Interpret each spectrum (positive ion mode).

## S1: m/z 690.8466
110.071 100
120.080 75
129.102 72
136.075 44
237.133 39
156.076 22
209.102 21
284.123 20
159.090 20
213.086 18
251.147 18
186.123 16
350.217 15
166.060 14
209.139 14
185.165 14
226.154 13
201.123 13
Low-mass fragments fit 120.080 C8H10N+. Possible markers: 120.080 (phenylalanine immonium). Elutes at 6.8 min.

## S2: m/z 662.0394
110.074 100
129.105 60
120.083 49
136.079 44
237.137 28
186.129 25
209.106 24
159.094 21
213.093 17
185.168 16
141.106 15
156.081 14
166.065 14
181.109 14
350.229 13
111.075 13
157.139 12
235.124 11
Low-mass fragments fit 156.081 C11H10N+. Elutes at 6.8 min.

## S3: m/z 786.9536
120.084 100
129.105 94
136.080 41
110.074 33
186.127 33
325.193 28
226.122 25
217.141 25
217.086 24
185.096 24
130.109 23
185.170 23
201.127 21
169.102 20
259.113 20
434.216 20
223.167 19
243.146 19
No confident match or formula. Elutes at 6.8 min.

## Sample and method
Organism or sample type: Homo sapiens
Instrument: maXis
Material: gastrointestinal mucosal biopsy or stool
Method: aqueous extract, maXis
Title: Human dataset
Tags: Human, Gastrointestinal tract
